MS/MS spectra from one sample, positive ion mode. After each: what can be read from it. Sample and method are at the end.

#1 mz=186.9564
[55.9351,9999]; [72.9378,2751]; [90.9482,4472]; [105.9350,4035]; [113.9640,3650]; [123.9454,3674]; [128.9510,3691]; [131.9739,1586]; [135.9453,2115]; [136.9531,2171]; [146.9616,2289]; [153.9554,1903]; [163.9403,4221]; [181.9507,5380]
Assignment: Reads as inorganic or metal-containing ion. tR 197 s.

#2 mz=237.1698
[55.9350,730]; [57.0342,303]; [59.0498,9999] "C3H7O+ (C8H18O4 lost)"; [70.0657,381]; [103.0757,2895] "C5H11O2+ (C6H14O3 lost)"; [183.9120,629]; [195.1486,1137]; [201.9222,652]; [213.9228,1493]
Assignment: C11H25O5+; most likely C11H24O5 as [M+H]+. No structure assigned. This scan alone may not settle the call. tR 199 s.
Possible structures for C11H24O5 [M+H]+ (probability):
  1-[1-[2-(2-methoxyethoxy)ethoxy]propan-2-yloxy]propan-2-ol, COCCOCCOCC(C)OCC(C)O, p=0.10
  COCCOCCOCC(C)OCCOC (in silico), p=0.05
  COCCOCCCOCCOCCOC (in silico), p=0.03
  2-[2-[2-(2-methoxyethoxy)ethoxy]propoxy]propan-1-ol, COCCOCCOC(C)COC(C)CO, p=0.03
  other, p=0.79

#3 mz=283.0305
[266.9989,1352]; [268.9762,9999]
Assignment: Reads as inorganic or metal-containing ion. tR 198 s.

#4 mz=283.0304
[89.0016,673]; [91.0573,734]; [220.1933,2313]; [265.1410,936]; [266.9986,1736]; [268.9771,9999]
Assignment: Reads as inorganic or metal-containing ion. tR 192 s.

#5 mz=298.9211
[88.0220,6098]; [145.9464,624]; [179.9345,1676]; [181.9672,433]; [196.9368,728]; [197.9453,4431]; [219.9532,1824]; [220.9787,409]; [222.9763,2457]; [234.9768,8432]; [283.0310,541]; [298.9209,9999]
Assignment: Reads as inorganic or metal-containing ion. tR 195 s.

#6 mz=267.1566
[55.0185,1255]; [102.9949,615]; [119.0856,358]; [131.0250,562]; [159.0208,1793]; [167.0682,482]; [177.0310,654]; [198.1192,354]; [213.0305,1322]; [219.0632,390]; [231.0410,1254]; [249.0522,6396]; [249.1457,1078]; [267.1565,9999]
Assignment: Ion formula probably C13H24NaO4+. This spectrum alone may not be enough to confirm it. tR 195 s.

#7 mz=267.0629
[55.0185,2712] "C3H3O+"; [59.0497,1196] "C3H7O+"; [102.9945,932]; [103.0756,814] "C5H11O2+ (C4H5O5P lost)"; [111.0258,537]; [131.0255,644]; [159.0206,2444] "C6H8O3P+ (C3H8O4 lost)"; [177.0307,1031] "C6H10O4P+ (C3H6O3 lost)"; [207.1021,589]; [213.0318,2761] "C9H10O4P+ (3 H2O lost)"; [231.0408,1836]; [249.0519,9999] "C9H14O6P+ (H2O lost)"
Assignment: [M+H]+ of C9H15O7P; best candidate, uncertain: 3-[bis(2-carboxyethyl)phosphoryl]propanoic acid, O=C(O)CCP(=O)(CCC(=O)O)CCC(=O)O. tR 198 s.
Possible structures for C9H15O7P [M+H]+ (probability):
  3-[bis(2-carboxyethyl)phosphoryl]propanoic acid, O=C(O)CCP(=O)(CCC(=O)O)CCC(=O)O, p=0.55
  other, p=0.45

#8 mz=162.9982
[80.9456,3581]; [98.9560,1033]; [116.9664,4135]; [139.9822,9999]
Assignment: Reads as inorganic or metal-containing ion. tR 195 s.

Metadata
Source given for the study: environmental samples
Instrument: Q Exactive HF
Preparation in this study: Solid phase extraction of river water on C18, HLB or PPL cartridges; analysis by LC-MS/MS on a Q Exactive HF.
Material: river water dissolved organic matter
Extract: C18 solid phase extraction
Title: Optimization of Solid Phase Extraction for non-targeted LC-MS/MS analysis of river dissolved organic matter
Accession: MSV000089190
